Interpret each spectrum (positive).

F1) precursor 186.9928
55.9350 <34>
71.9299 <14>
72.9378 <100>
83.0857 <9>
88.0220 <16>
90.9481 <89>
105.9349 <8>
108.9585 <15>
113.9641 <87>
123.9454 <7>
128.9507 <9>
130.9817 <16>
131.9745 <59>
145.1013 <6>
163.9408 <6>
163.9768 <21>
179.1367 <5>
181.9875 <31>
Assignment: Likely inorganic or metal-containing ion. Observed at 3.0 min.

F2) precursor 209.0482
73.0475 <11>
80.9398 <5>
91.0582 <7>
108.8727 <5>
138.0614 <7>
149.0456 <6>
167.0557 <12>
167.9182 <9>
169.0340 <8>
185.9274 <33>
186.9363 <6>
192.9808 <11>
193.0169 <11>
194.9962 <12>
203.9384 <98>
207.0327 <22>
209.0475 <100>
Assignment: Likely inorganic or metal-containing ion. A better scan would help confirm this. Observed at 3.8 min.

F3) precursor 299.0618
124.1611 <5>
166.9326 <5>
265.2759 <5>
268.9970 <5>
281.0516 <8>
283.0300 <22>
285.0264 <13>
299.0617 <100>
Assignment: Likely metal adduct ion. Observed at 3.7 min.

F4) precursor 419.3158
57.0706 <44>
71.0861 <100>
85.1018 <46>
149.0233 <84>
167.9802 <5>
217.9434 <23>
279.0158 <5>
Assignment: Ranked ion formulas (unconfirmed): C26H43O4+, score 0.73. If right, neutral C26H42O4, [M+H]+. If C26H43O4+: peaks explained: 149.0233 C8H5O3+, 85.1018 C6H13+, 71.0861 C5H11+, 57.0706 C4H9+. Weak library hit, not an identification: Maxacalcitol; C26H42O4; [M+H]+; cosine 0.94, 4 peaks. Observed at 3.5 min.

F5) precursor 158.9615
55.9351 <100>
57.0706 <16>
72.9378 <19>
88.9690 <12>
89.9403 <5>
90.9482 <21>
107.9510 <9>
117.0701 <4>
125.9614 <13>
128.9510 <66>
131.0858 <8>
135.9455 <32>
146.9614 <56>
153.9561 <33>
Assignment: Likely inorganic or metal-containing ion. Observed at 3.6 min.

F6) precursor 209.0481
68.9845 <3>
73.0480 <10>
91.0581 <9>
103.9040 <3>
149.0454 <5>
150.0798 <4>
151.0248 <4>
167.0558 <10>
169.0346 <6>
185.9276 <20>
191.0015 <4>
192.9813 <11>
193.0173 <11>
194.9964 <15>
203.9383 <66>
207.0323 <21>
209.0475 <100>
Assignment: Likely inorganic or metal-containing ion. A better scan would help confirm this. Observed at 2.6 min.

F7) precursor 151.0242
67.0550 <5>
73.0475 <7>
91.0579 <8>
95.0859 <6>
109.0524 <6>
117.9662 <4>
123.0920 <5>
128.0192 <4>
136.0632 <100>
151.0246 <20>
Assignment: No confident match or formula. Observed at 2.8 min.

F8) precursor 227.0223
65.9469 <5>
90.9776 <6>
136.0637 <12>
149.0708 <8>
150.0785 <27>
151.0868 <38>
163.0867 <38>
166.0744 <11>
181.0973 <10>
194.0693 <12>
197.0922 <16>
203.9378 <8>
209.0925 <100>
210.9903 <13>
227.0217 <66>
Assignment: Likely inorganic or metal-containing ion. A better scan would help confirm this. Observed at 2.7 min.

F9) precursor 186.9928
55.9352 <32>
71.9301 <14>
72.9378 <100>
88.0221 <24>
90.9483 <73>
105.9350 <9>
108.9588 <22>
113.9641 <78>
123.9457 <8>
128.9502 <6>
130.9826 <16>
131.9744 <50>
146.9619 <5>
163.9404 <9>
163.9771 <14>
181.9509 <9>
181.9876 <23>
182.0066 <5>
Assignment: Likely inorganic or metal-containing ion. Observed at 4.0 min.

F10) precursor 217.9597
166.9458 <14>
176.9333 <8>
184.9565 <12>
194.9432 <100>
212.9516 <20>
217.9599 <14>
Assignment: Likely inorganic or metal-containing ion. Observed at 3.7 min.

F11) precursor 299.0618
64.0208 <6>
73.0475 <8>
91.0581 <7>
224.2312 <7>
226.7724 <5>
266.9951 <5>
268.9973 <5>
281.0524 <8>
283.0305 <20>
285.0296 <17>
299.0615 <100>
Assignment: Likely metal adduct ion. Observed at 2.8 min.

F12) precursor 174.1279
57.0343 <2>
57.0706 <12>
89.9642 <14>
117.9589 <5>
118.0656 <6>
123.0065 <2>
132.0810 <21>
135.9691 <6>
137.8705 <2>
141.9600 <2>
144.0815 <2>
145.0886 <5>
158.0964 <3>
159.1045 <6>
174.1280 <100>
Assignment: Tentatively 2,2,4-Trimethyl-1,2-dihydroquinoline, CC1=CC(C)(C)Nc2ccccc21 (C12H15N, [M+H]+). Observed at 2.9 min.
Structure candidates for C12H15N [M+H]+, most likely first: 0.64 2,2,4-Trimethyl-1,2-dihydroquinoline, CC1=CC(C)(C)Nc2ccccc21; 0.06 3-tert-butyl-1H-indole, CC(C)(C)c1c[nH]c2ccccc12; 0.04 2-tert-butyl-3H-indole, CC(C)(C)C1=Nc2ccccc2C1; 0.26 something else
Annotated peaks: 57.0706 C4H9+; 118.0656 C8H8N+ loss of C4H8; 132.0810 C9H10N+ loss of C3H6; 144.0815 C10H10N+ loss of C2H6; 145.0886 C10H11N+•; 158.0964 C11H12N+ loss of CH4; 159.1045 C11H13N+•; 174.1280 C12H16N+ precursor

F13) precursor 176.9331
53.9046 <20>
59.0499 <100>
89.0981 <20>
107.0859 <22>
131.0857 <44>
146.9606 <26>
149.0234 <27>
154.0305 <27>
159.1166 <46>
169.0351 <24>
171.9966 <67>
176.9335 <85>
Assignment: No confident match or formula. Observed at 2.8 min.

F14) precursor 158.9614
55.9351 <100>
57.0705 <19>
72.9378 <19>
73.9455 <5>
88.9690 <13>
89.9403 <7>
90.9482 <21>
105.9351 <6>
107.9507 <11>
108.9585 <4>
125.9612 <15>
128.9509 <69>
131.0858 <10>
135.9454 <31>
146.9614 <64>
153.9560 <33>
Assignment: Likely inorganic or metal-containing ion. Observed at 2.6 min.

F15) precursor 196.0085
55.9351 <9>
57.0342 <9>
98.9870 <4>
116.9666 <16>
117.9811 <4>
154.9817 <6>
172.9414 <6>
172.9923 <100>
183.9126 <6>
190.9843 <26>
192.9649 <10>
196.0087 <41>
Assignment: Likely inorganic or metal-containing ion. Observed at 3.5 min.

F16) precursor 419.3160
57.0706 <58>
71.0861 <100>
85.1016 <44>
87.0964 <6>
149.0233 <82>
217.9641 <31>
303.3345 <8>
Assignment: Ranked ion formulas (unconfirmed): C26H43O4+, score 0.88. If right, neutral C26H42O4, [M+H]+. If C26H43O4+: fragments: 149.0233 C8H5O3+, 85.1016 C6H13+, 71.0861 C5H11+, 57.0706 C4H9+. Observed at 3.9 min.

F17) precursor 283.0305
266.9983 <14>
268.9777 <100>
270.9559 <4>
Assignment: Likely inorganic or metal-containing ion. Observed at 3.5 min.

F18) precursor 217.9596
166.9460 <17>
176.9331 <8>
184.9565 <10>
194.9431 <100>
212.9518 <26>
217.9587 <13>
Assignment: Likely inorganic or metal-containing ion. Observed at 3.4 min.

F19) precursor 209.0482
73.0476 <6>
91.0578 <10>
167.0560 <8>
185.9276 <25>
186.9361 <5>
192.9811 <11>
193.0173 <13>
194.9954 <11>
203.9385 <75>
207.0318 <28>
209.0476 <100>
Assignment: Likely inorganic or metal-containing ion. Observed at 3.4 min.

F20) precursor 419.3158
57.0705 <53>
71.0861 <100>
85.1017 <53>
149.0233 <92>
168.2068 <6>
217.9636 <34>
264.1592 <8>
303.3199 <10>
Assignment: Ranked ion formulas (unconfirmed): C26H43O4+, score 0.89. If right, neutral C26H42O4, [M+H]+. If C26H43O4+: peaks explained: 149.0233 C8H5O3+, 85.1017 C6H13+, 71.0861 C5H11+, 57.0705 C4H9+. Observed at 3.1 min.

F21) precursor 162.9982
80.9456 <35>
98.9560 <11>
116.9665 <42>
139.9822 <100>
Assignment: Likely inorganic or metal-containing ion. Observed at 2.9 min.

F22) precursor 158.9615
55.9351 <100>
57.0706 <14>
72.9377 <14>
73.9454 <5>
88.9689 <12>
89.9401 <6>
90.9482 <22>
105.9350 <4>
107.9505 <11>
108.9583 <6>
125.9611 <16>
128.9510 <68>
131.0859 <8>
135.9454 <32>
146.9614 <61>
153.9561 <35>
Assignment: Likely inorganic or metal-containing ion. Observed at 3.9 min.

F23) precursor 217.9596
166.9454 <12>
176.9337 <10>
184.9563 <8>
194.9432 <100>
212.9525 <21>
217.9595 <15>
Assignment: Likely inorganic or metal-containing ion. Observed at 3.0 min.

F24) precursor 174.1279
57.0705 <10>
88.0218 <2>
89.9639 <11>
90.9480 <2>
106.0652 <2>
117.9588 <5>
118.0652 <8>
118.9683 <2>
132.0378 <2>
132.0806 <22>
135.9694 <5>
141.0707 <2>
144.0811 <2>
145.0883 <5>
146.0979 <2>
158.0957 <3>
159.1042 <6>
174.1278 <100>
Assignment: Tentatively 2,2,4-Trimethyl-1,2-dihydroquinoline, CC1=CC(C)(C)Nc2ccccc21 (C12H15N, [M+H]+). Observed at 3.6 min.
Structure candidates for C12H15N [M+H]+, most likely first: 0.64 2,2,4-Trimethyl-1,2-dihydroquinoline, CC1=CC(C)(C)Nc2ccccc21; 0.06 3-tert-butyl-1H-indole, CC(C)(C)c1c[nH]c2ccccc12; 0.04 2-tert-butyl-3H-indole, CC(C)(C)C1=Nc2ccccc2C1; 0.26 something else
Annotated peaks: 57.0705 C4H9+; 106.0652 C7H8N+ loss of C5H8; 118.0652 C8H8N+ loss of C4H8; 132.0806 C9H10N+ loss of C3H6; 144.0811 C10H10N+ loss of C2H6; 145.0883 C10H11N+•; 159.1042 C11H13N+•; 174.1278 C12H16N+ precursor

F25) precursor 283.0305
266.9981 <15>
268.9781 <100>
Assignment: Likely inorganic or metal-containing ion. Observed at 3.8 min.

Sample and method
Source: Scytonema hofmannii PCC 7110
MS platform: Q Exactive HF
Study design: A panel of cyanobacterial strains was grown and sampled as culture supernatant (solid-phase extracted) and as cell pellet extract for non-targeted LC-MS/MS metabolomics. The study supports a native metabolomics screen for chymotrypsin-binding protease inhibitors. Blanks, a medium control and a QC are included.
Extract: methanol-water (4:1)
Method: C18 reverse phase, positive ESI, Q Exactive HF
Material: cell pellet
Dataset: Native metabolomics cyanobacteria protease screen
